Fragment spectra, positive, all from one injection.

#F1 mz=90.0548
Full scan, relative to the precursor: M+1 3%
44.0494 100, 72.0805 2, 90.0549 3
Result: [M+H]+ of C3H7NO2; best candidate, uncertain: Alanine, CC(N)C(=O)O. Confidence 0.51. It comes off at 918 s. Energy setting: 50.
Peak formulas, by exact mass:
- 44.0494: C2H6N+ (CH2O2 lost)
- 90.0549: C3H8NO2+ precursor
Chance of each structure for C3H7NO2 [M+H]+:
- 51% Alanine, CC(N)C(=O)O
- 13% Sarcosine, CNCC(=O)O
- 36% none of these

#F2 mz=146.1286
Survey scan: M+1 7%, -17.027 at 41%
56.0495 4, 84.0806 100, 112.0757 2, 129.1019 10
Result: [M+H]+ of C6H15N3O; best candidate, uncertain: Lysinamide, NCCCCC(N)C(N)=O. Class: Carboxylic acids and derivatives. Confidence 0.67. It comes off at 918 s. Energy setting: 50.
Peak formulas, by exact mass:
- 84.0806: C5H10N+ (CH6N2O lost)
- 129.1019: C6H13N2O+ (NH3 lost)
Chance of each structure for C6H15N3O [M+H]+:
- 67% Lysinamide, NCCCCC(N)C(N)=O
- 33% none of these

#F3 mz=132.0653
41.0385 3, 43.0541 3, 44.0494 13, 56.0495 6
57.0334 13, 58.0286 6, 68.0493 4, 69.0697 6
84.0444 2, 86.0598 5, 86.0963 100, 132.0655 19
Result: The ion is C5H10NO3+. Much of the strong signal is not assigned to this ion. The spectrum may be mixed. It comes off at 918 s. Energy setting: 50.

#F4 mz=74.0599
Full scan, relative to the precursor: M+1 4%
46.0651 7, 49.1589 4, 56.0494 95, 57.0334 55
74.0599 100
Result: C3H8NO+; most likely C3H7NO as [M+H]+. No structure assigned. Confidence 0.89. It comes off at 918 s. Energy setting: 50.
Peak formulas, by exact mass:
- 46.0651: C2H8N+ (CO lost)
- 56.0494: C3H6N+ (H2O lost)
- 57.0334: C3H5O+ (NH3 lost)
- 74.0599: C3H8NO+ precursor
Chance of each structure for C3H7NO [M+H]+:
- 39% Aminoacetone, CC(=O)CN
- 9% Propanamide, CCC(N)=O
- 3% 2-aminoprop-2-en-1-ol, C=C(N)CO
- 49% none of these

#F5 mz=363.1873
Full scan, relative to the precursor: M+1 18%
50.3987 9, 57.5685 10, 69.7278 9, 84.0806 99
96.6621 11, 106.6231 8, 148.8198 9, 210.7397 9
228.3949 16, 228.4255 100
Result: The ion is C14H27N4O7+. This scan alone may not settle the call. Much of the strong signal is not assigned to this ion. It comes off at 919 s. Energy setting: 50.

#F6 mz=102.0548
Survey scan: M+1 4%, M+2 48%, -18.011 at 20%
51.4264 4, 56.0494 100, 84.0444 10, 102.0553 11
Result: The ion is C4H8NO2+. Possibly formed in the source. Confidence 1.00. It comes off at 919 s. Energy setting: 50.
Peak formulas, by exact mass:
- 56.0494: C3H6N+ (CH2O2 lost)
- 84.0444: C4H6NO+ (H2O lost)
- 102.0553: C4H8NO2+ precursor

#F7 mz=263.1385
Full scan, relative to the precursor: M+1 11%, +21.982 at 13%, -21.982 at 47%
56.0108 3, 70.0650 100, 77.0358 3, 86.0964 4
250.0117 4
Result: C14H19N2O3+; most likely C14H18N2O3 as [M+H]+. No structure assigned. This scan alone may not settle the call. Confidence 0.80. It comes off at 920 s. Energy setting: 50.
Peak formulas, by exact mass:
- 70.0650: C4H8N+ (C10H11NO3 lost)
- 86.0964: C5H12N+ (C9H7NO3 lost)
Chance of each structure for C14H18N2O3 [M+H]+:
- 30% Prolylyphenylalanine, O=C(O)C(Cc1ccccc1)NC(=O)C1CCCN1
- 70% none of these

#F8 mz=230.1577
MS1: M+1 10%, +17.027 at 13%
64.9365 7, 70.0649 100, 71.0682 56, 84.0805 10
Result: The ion is C11H21N2O3+. What was isolated is the M+1 isotope of that ion. Confidence 0.93. It comes off at 920 s. Energy setting: 50.

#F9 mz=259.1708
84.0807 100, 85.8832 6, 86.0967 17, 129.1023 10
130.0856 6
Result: No annotation. It comes off at 921 s. Energy setting: 50.

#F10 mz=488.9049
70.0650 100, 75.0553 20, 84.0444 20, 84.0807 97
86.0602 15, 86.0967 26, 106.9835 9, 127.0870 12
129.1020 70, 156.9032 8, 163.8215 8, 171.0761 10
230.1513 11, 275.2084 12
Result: Small ions: 171.0761 C7H11N2O3+, 129.1020 C6H13N2O+, 86.0967 C5H12N+, 86.0602 C4H8NO+, 84.0807 C5H10N+, 84.0444 C4H6NO+, 75.0553 C2H7N2O+, 70.0650 C4H8N+. The spectrum may be mixed. It comes off at 921 s. Energy setting: 50.

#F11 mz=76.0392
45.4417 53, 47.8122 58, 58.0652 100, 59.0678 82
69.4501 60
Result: Best ion formula, uncertain: C2H6NO2+. Much of the strong signal is not assigned to this ion. It comes off at 921 s. Energy setting: 50.

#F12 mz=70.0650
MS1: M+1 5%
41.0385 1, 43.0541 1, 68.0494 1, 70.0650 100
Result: The ion is C4H8N+. Confidence 0.99. It comes off at 922 s. Energy setting: 50.
Peak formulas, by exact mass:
- 41.0385: C3H5+ (CH3N lost)
- 43.0541: C3H7+ (HCN lost)
- 70.0650: C4H8N+ precursor

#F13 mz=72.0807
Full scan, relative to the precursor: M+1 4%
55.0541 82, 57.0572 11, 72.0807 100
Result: The ion is C4H10N+. Possibly formed in the source. Confidence 1.00. It comes off at 922 s. Energy setting: 50.
Peak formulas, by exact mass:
- 55.0541: C4H7+ (NH3 lost)
- 72.0807: C4H10N+ precursor

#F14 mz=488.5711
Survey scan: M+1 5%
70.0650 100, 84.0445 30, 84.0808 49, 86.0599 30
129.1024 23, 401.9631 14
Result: Small ions: 129.1024 C6H13N2O+, 86.0599 C4H8NO+, 84.0808 C5H10N+, 84.0445 C4H6NO+, 70.0650 C4H8N+. It comes off at 922 s. Energy setting: 50.

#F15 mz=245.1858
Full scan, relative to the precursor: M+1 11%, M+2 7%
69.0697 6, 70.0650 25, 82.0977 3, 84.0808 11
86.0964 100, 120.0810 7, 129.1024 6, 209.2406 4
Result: Tentatively H-Leu-Ile-OH, CCC(C)C(NC(=O)C(N)CC(C)C)C(=O)O or a related isomer (C12H24N2O3, [M+H]+). Confidence 0.56. It comes off at 923 s. Energy setting: 50.
Peak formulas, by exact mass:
- 69.0697: C5H9+ (C7H16N2O3 lost)
- 70.0650: C4H8N+ (C8H17NO3 lost)
- 84.0808: C5H10N+ (C7H15NO3 lost)
- 86.0964: C5H12N+ (C7H13NO3 lost)
- 120.0810: C8H10N+ (C4H15NO3 lost)
- 129.1024: C6H13N2O+ (C6H12O2 lost)

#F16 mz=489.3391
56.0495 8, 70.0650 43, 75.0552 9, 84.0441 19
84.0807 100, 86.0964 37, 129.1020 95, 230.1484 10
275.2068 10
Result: C22H45N6O6+; most likely C22H44N6O6 as [M+H]+. No structure assigned. Class: Polypeptides. Confidence 0.89. The spectrum may be mixed. It comes off at 923 s. Energy setting: 50.
Peak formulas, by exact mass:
- 56.0495: C3H6N+
- 70.0650: C4H8N+
- 75.0552: C2H7N2O+
- 84.0441: C4H6NO+
- 84.0807: C5H10N+
- 86.0964: C5H12N+
- 129.1020: C6H13N2O+
- 275.2068: C12H27N4O3+

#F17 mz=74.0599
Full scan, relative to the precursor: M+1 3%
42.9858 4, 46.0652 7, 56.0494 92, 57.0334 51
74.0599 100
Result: C3H8NO+; most likely C3H7NO as [M+H]+. No structure assigned. Confidence 0.89. It comes off at 923 s. Energy setting: 50.
Peak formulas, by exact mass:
- 46.0652: C2H8N+ (CO lost)
- 56.0494: C3H6N+ (H2O lost)
- 57.0334: C3H5O+ (NH3 lost)
- 74.0599: C3H8NO+ precursor
Chance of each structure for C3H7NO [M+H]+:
- 39% Aminoacetone, CC(=O)CN
- 9% Propanamide, CCC(N)=O
- 3% 2-aminoprop-2-en-1-ol, C=C(N)CO
- 49% none of these

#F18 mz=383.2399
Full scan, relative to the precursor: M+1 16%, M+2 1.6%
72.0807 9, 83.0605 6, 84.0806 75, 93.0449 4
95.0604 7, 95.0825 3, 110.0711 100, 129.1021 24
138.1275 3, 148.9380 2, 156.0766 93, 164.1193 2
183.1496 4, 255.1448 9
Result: Tentatively CC(C)C(NC(=O)C(N)CCCCN)C(=O)NC(Cc1cnc[nH]1)C(=O)O or a related isomer (C17H30N6O4, [M+H]+). Confidence 0.62. It comes off at 924 s. Energy setting: 50.
Peak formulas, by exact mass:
- 72.0807: C4H10N+
- 83.0605: C4H7N2+
- 84.0806: C5H10N+
- 93.0449: C5H5N2+
- 95.0604: C5H7N2+
- 110.0711: C5H8N3+
- 129.1021: C6H13N2O+
- 156.0766: C6H10N3O2+
- 255.1448: C11H19N4O3+ (C6H12N2O lost)
Chance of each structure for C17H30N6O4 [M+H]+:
- 62% CC(C)C(NC(=O)C(N)CCCCN)C(=O)NC(Cc1cnc[nH]1)C(=O)O
- 38% none of these

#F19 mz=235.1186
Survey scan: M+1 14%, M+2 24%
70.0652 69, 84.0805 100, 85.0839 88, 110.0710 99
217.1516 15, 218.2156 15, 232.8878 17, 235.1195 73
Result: Likely Cyclo(his-pro), O=C1C(Cc2cnc[nH]2)N=C(O)C2CCCN12 (C11H14N4O2, [M+H]+). Confidence 0.87. It comes off at 924 s. Energy setting: 50.
Peak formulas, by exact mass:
- 70.0652: C4H8N+ pyrrolinium (proline/pyrrolidine immonium)
- 84.0805: C5H10N+ (C6H5N3O2 lost)
- 110.0710: C5H8N3+ histidine immonium
- 235.1195: C11H15N4O2+ precursor
Chance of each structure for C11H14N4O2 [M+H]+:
- 87% Cyclo(his-pro), O=C1C(Cc2cnc[nH]2)N=C(O)C2CCCN12
- 13% none of these

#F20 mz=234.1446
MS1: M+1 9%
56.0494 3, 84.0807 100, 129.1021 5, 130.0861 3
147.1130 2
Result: [M+H]+ of C9H19N3O4; probably Seryl-lysine, NCCCCC(NC(=O)C(N)CO)C(=O)O or a near isomer. Class: Carboxylic acids and derivatives. Confidence 0.77. It comes off at 925 s. Energy setting: 50.
Peak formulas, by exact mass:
- 84.0807: C5H10N+ (C4H10N2O4 lost)
- 129.1021: C6H13N2O+ (C3H7NO3 lost)
Chance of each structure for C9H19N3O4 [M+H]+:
- 77% Seryl-lysine, NCCCCC(NC(=O)C(N)CO)C(=O)O
- 23% none of these

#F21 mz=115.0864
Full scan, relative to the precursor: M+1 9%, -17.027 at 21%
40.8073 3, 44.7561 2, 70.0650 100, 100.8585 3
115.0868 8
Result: The ion is C5H11N2O+. This scan alone may not settle the call. Confidence 0.98. It comes off at 925 s. Energy setting: 50.
Peak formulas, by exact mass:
- 70.0650: C4H8N+ (CH3NO lost)
- 115.0868: C5H11N2O+ precursor
Chance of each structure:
- 30% Ornithine, NCCCC(N)C(=O)O as [M+H-H2O]+
- 8% prolinamide, NC(=O)C1CCCN1 as [M+H]+
- 4% 3-aminopiperidin-2-one, NC1CCCNC1=O as [M+H]+
- 58% none of these

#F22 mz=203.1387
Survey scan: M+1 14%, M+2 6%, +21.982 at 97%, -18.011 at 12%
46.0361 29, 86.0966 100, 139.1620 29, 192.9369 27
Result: Best ion formula, uncertain: C9H19N2O3+. Class: Carboxylic acids and derivatives. Confidence 0.79. It comes off at 925 s. Energy setting: 50.
Peak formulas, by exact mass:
- 86.0966: C5H12N+ (C4H7NO3 lost)
Chance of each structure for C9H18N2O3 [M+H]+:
- 41% Leu-ala, CC(C)CC(N)C(=O)NC(C)C(=O)O
- 59% none of these

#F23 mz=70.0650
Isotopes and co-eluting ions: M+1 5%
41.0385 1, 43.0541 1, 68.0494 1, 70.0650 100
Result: The ion is C4H8N+. Confidence 0.99. It comes off at 927 s. Energy setting: 50.
Peak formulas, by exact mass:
- 41.0385: C3H5+ (CH3N lost)
- 43.0541: C3H7+ (HCN lost)
- 70.0650: C4H8N+ precursor

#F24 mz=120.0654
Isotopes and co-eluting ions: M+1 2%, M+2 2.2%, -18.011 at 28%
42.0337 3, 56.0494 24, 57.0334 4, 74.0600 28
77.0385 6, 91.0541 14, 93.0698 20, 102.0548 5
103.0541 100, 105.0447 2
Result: The ion is C4H10NO3+. It comes off at 927 s. Energy setting: 50.

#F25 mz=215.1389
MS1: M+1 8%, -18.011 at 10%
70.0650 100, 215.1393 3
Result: [M+H]+ of C10H18N2O3; probably H-Pro-Val-OH, CC(C)C(NC(=O)C1CCCN1)C(=O)O or a near isomer. Confidence 0.78. It comes off at 927 s. Energy setting: 50.
Peak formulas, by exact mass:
- 70.0650: C4H8N+ (C6H11NO3 lost)
- 215.1393: C10H19N2O3+ precursor
Chance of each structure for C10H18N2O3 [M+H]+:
- 78% H-Pro-Val-OH, CC(C)C(NC(=O)C1CCCN1)C(=O)O
- 22% none of these

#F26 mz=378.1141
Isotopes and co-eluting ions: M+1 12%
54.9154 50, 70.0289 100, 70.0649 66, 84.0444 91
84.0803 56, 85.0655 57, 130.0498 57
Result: C13H20N3O10+; most likely C13H19N3O10 as [M+H]+. No structure assigned. This scan alone may not settle the call. Confidence 0.91. It comes off at 927 s. Energy setting: 50.
Peak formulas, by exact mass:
- 70.0289: C3H4NO+
- 70.0649: C4H8N+
- 84.0444: C4H6NO+
- 84.0803: C5H10N+
- 85.0655: C5H9O+
- 130.0498: C5H8NO3+
Chance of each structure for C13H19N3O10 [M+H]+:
- 27% Asp-Asp-Glu, NC(CC(=O)O)C(=O)NC(CC(=O)O)C(=O)NC(CCC(=O)O)C(=O)O
- 8% Asp-Glu-Asp, NC(CC(=O)O)C(=O)NC(CCC(=O)O)C(=O)NC(CC(=O)O)C(=O)O
- 6% NC(CC(=O)OC(=O)CCC(N)C(=O)OC(=O)CC(N)C(=O)O)C(=O)O
- 59% none of these

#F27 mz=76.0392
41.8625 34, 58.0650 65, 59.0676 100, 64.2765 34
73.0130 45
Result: Best ion formula, uncertain: C2H6NO2+. Much of the strong signal is not assigned to this ion. It comes off at 927 s. Energy setting: 50.

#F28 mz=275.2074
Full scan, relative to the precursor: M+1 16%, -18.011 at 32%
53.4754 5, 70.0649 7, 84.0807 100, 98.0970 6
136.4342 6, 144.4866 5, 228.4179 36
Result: C12H27N4O3+; most likely C12H26N4O3 as [M+H]+. No structure assigned. Class: Carboxylic acids and derivatives. Confidence 0.80. It comes off at 929 s. Energy setting: 50.
Peak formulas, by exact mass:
- 70.0649: C4H8N+
- 84.0807: C5H10N+ (C7H17N3O3 lost)
- 98.0970: C6H12N+ (C6H15N3O3 lost)

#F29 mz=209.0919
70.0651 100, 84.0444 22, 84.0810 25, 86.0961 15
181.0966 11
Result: C10H13N2O3+; most likely C10H12N2O3 as [M+H]+. No structure assigned. Confidence 0.78. The spectrum may be mixed. It comes off at 929 s. Energy setting: 50.
Peak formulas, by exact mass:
- 70.0651: C4H8N+ (C6H5NO3 lost)
- 84.0444: C4H6NO+ (C6H7NO2 lost)
- 84.0810: C5H10N+ (C5H3NO3 lost)
- 181.0966: C9H13N2O2+ (CO lost)
Chance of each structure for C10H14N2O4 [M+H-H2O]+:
- 10% PyroGlu-Pro, O=C1CCC(C(=O)N2CCCC2C(=O)O)N1
- 90% none of these

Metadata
Organism: Escherichia coli
Mass spectrometer: Thermo Orbitrap Exploris 240
Run details: time: 4 h; dose: 4x MIC; material: culture supernatant; strain: clinical isolate
Study: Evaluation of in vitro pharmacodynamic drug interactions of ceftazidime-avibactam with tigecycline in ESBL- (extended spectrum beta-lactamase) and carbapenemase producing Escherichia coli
